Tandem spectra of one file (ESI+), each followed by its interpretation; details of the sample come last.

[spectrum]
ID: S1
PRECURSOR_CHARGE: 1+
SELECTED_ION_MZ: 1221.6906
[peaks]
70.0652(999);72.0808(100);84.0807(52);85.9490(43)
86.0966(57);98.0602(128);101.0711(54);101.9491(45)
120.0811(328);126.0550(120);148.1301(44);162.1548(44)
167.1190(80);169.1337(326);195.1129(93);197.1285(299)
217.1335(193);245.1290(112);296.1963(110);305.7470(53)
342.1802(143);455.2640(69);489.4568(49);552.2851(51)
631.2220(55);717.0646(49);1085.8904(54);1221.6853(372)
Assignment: Small ions: 169.1337 C9H17N2O+, 126.0550 C6H8NO2+, 120.0811 C8H10N+, 101.0711 C4H9N2O+, 98.0602 C5H8NO+, 86.0966 C5H12N+, 84.0807 C5H10N+, 72.0808 C4H10N+, 70.0652 C4H8N+. Commonly read as 120.0811 (phenylalanine immonium), 70.0652 (proline immonium), though other structures fit. No formula scored well. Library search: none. Retention time: 298 s.

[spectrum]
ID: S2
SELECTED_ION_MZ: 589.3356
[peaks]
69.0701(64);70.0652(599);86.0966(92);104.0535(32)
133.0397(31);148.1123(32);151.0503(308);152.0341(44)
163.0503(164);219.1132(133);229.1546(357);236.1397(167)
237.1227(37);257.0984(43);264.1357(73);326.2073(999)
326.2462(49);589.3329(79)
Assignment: C29H45N6O7+; most likely C29H44N6O7 as [M+H]+. No structure assigned. (p = 0.80). Retention time: 319 s.
Peak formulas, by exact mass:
  69.0701: C5H9+
  70.0652: C4H8N+
  86.0966: C5H12N+
  151.0503: C7H7N2O2+
  152.0341: C7H6NO3+
  163.0503: C8H7N2O2+
  219.1132: C12H15N2O2+
  229.1546: C11H21N2O3+
  236.1397: C12H18N3O2+
  257.0984: C8H13N6O4+
  326.2073: C16H28N3O4+
  589.3329: C29H45N6O7+ precursor

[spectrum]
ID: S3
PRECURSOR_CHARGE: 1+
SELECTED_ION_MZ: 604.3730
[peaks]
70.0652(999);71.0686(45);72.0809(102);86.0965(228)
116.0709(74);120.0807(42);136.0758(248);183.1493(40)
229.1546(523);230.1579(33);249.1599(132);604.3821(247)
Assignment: Tentatively CCC(C)C(NC(=O)C(N)Cc1ccc(O)cc1)C(=O)NC(C(=O)N1CCCC1C(=O)NC(CC(C)C)C(=O)O)C(C)C or a related isomer (C31H49N5O7, [M+H]+). (p = 0.52). Retention time: 285 s.
Ranked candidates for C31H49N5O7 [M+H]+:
  0.10 CCC(C)C(NC(=O)C(N)Cc1ccc(O)cc1)C(=O)NC(C(=O)N1CCCC1C(=O)NC(CC(C)C)C(=O)O)C(C)C
  0.90 not listed
Peak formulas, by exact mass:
  70.0652: C4H8N+
  72.0809: C4H10N+
  86.0965: C5H12N+
  116.0709: C5H10NO2+
  120.0807: C8H10N+
  136.0758: C8H10NO+
  183.1493: C10H19N2O+
  229.1546: C11H21N2O3+
  249.1599: C14H21N2O2+

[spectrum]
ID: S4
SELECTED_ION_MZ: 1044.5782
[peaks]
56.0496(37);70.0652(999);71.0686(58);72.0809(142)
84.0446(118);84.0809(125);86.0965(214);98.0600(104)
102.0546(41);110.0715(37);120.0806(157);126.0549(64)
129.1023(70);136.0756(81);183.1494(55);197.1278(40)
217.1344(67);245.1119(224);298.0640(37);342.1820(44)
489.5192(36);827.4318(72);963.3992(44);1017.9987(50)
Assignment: Small ions: 136.0756 C8H10NO+, 129.1023 C6H13N2O+, 126.0549 C6H8NO2+, 120.0806 C8H10N+, 98.0600 C5H8NO+, 86.0965 C5H12N+, 84.0809 C5H10N+, 84.0446 C4H6NO+, 72.0809 C4H10N+, 70.0652 C4H8N+. Commonly read as 120.0806 (phenylalanine immonium), 86.0965 (leucine or isoleucine immonium), 70.0652 (proline immonium), though other structures fit. No formula scored well. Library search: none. Retention time: 317 s.

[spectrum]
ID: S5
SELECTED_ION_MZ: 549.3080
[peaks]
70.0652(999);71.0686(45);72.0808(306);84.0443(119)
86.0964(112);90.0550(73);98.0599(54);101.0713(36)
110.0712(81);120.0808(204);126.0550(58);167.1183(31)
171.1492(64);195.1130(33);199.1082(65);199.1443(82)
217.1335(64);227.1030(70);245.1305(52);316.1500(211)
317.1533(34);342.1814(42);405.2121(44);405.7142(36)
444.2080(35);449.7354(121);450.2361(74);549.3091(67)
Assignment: Small ions: 171.1492 C9H19N2O+, 126.0550 C6H8NO2+, 120.0808 C8H10N+, 110.0712 C5H8N3+, 98.0599 C5H8NO+, 90.0550 C3H8NO2+, 86.0964 C5H12N+, 84.0443 C4H6NO+, 72.0808 C4H10N+, 70.0652 C4H8N+. Commonly read as 120.0808 (phenylalanine immonium), 70.0652 (proline immonium), though other structures fit. No formula scored well. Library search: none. Retention time: 282 s.

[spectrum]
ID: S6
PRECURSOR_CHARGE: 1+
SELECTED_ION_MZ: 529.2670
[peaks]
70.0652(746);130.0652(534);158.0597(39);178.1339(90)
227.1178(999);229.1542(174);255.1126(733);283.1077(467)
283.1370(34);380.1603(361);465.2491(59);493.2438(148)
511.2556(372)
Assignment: Ion formula probably C27H37N4O7+. Another ion of the same compound would help confirm this. (p = 0.88). Retention time: 321 s.
Peak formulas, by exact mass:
  70.0652: C4H8N+
  130.0652: C9H8N+
  178.1339: C10H16N3+
  227.1178: C14H15N2O+
  229.1542: C11H21N2O3+
  255.1126: C15H15N2O2+
  283.1077: C16H15N2O3+
  380.1603: C21H22N3O4+
  465.2491: C26H33N4O4+ (loss of CH2O2 + H2O)
  493.2438: C27H33N4O5+ (loss of 2 H2O)
  511.2556: C27H35N4O6+ (loss of H2O)

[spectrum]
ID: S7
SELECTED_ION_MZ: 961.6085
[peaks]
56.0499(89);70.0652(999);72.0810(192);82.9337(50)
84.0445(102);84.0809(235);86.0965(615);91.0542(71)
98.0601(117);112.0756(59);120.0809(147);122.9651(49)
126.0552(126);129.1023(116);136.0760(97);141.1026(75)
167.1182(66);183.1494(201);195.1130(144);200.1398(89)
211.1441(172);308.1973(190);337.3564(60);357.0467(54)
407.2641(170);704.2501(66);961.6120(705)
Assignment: Small ions: 167.1182 C9H15N2O+, 141.1026 C7H13N2O+, 136.0760 C8H10NO+, 129.1023 C6H13N2O+, 126.0552 C6H8NO2+, 120.0809 C8H10N+, 112.0756 C6H10NO+, 98.0601 C5H8NO+, 91.0542 C7H7+, 86.0965 C5H12N+, 84.0809 C5H10N+, 84.0445 C4H6NO+, 72.0810 C4H10N+, 70.0652 C4H8N+, 56.0499 C3H6N+. Commonly read as 86.0965 (leucine or isoleucine immonium), 84.0809 (lysine or pipecolate immonium), 70.0652 (proline immonium), though other structures fit. No formula scored well. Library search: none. Retention time: 314 s.

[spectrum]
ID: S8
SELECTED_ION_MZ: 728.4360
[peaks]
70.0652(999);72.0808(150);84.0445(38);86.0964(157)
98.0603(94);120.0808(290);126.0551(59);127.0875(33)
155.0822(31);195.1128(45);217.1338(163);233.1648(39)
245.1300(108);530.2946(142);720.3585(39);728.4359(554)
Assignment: Small ions: 126.0551 C6H8NO2+, 120.0808 C8H10N+, 98.0603 C5H8NO+, 86.0964 C5H12N+, 72.0808 C4H10N+, 70.0652 C4H8N+. Commonly read as 120.0808 (phenylalanine immonium), 86.0964 (leucine or isoleucine immonium), 70.0652 (proline immonium), though other structures fit. No formula scored well. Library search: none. Retention time: 286 s.

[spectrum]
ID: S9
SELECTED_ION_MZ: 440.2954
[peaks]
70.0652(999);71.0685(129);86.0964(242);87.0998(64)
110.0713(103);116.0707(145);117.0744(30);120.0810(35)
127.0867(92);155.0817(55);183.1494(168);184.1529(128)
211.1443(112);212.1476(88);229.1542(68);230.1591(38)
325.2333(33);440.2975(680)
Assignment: C22H39N4O5+; most likely C22H38N4O5 as [M+H]+. No structure assigned. What was isolated is the M+1 isotope of that ion. (p = 0.93). Retention time: 267 s.

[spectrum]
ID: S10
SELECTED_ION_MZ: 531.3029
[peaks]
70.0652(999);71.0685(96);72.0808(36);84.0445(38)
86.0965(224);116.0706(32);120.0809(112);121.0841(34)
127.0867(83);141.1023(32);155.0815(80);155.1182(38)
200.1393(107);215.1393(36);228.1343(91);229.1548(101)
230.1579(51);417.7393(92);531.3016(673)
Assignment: Small ions: 155.0815 C7H11N2O2+, 127.0867 C6H11N2O+, 120.0809 C8H10N+, 86.0965 C5H12N+, 70.0652 C4H8N+. Commonly read as 86.0965 (leucine or isoleucine immonium), 70.0652 (proline immonium), though other structures fit. Tentative formulas, best first: C24H43N4O9+ 0.27. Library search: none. Retention time: 264 s.

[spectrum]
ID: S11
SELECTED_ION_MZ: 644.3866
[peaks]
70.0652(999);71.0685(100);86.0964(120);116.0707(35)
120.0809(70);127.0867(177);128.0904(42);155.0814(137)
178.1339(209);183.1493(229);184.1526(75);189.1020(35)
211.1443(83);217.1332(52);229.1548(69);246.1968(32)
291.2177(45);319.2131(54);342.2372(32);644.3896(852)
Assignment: Composition C33H51N6O7+; not identified further. What was isolated is the M+1 isotope of that ion. (p = 0.91). Retention time: 298 s.

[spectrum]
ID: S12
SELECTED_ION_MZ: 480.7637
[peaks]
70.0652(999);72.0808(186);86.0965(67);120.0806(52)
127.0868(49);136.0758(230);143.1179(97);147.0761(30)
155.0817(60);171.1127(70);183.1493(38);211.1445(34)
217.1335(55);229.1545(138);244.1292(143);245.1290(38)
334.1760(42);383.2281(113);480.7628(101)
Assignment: Small ions: 171.1127 C8H15N2O2+, 155.0817 C7H11N2O2+, 143.1179 C7H15N2O+, 136.0758 C8H10NO+, 120.0806 C8H10N+, 86.0965 C5H12N+, 72.0808 C4H10N+, 70.0652 C4H8N+. Commonly read as 136.0758 (tyrosine immonium), 70.0652 (proline immonium), though other structures fit. No formula scored well. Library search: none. Retention time: 291 s.

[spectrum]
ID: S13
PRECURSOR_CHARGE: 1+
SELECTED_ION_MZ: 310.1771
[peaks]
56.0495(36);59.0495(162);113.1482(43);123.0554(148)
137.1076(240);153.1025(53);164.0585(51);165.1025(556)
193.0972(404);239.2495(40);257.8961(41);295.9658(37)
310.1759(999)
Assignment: C15H24N3O4+; most likely C15H23N3O4 as [M+H]+. No structure assigned. Likely class: Carboxylic acids and derivatives. (p = 0.83). Retention time: 302 s.
Peak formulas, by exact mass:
  56.0495: C3H6N+
  59.0495: C3H7O+
  123.0554: C6H7N2O+
  137.1076: C8H13N2+
  153.1025: C8H13N2O+
  165.1025: C9H13N2O+
  193.0972: C10H13N2O2+
  310.1759: C15H24N3O4+ precursor

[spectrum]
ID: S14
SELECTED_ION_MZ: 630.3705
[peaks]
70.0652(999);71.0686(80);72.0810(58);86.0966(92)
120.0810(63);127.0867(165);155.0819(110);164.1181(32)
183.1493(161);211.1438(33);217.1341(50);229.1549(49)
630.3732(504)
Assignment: Tentatively CCC(C)C(NC(=O)C1CCCN1C(=O)C(Cc1ccccc1)NC(=O)C1CCCN1C(=O)CN)C(=O)NC(C(=O)O)C(C)C or a related isomer (C32H48N6O7, [M+H]+). What was isolated is the M+1 isotope of that ion. (p = 0.51). Retention time: 288 s.

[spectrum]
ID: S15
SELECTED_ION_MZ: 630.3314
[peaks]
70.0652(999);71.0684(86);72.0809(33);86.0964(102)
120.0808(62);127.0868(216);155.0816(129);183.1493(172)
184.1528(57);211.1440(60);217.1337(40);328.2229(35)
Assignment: Small ions: 155.0816 C7H11N2O2+, 127.0868 C6H11N2O+, 120.0808 C8H10N+, 86.0964 C5H12N+, 70.0652 C4H8N+. Commonly read as 70.0652 (proline immonium), though other structures fit. No formula scored well. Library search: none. Retention time: 288 s.

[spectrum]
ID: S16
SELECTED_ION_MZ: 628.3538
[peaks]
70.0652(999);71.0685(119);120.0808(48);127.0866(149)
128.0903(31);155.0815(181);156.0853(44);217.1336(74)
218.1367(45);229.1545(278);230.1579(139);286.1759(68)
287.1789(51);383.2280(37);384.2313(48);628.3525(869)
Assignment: Tentatively Isoleucine, L-prolyl-phenylalanyl-prolylglycyl-prolyl-, CCC(C)C(NC(=O)C1CCCN1C(=O)CNC(=O)C1CCCN1C(=O)C(Cc1ccccc1)NC(=O)C1CCCN1)C(=O)O or a related isomer (C32H46N6O7, [M+H]+). Likely class: Polypeptides. What was isolated is the M+1 isotope of that ion. (p = 0.68). Retention time: 268 s.

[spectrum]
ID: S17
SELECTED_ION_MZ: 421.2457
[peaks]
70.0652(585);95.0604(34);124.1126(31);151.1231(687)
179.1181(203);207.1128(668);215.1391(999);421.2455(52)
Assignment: C21H33N4O5+; most likely C21H32N4O5 as [M+H]+. No structure assigned. Likely class: Carboxylic acids and derivatives. (p = 0.81). Retention time: 315 s.
Peak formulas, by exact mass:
  70.0652: C4H8N+
  151.1231: C9H15N2+
  179.1181: C10H15N2O+
  207.1128: C11H15N2O2+
  215.1391: C10H19N2O3+
  421.2455: C21H33N4O5+ precursor

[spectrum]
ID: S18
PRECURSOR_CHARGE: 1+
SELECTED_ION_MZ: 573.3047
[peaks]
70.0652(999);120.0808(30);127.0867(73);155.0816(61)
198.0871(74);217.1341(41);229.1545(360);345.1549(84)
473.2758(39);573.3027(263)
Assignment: Ion formula probably C28H46KN4O6+. Another ion of the same compound would help confirm this. (p = 0.86). Retention time: 297 s.
Peak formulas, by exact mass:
  70.0652: C4H8N+
  127.0867: C6H11N2O+
  155.0816: C7H11N2O2+
  198.0871: C8H12N3O3+
  217.1341: C13H17N2O+
  229.1545: C11H21N2O3+
  573.3027: C28H46KN4O6+ precursor

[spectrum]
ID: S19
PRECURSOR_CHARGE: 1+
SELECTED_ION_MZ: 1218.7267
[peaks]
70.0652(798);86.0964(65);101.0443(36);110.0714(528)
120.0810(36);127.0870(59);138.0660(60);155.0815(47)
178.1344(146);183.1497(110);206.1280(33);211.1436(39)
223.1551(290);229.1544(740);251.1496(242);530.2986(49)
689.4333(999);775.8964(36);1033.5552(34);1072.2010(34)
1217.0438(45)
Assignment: Small ions: 138.0660 C6H8N3O+, 127.0870 C6H11N2O+, 110.0714 C5H8N3+, 86.0964 C5H12N+, 70.0652 C4H8N+. Commonly read as 110.0714 (histidine immonium), 70.0652 (proline immonium), though other structures fit. No formula scored well. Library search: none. Retention time: 276 s.

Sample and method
Species: Pseudomonas aeruginosa
Mass spectrometer: Q Exactive
Study design: Eight clinical Pseudomonas aeruginosa isolates from cystic fibrosis patients were cultured in LB and extracted with three solvent methods to profile specialized metabolites such as quinolones, rhamnolipids, phenazines and pyochelins. Extraction solvent effects on metabolite diversity were compared.
Run details: extract: methanol; material: culture; strain: isolate VVP6; medium: Lysogeny Broth (LB); health: cystic fibrosis clinical isolate
Data set: P aeruginosa specialized metabolome
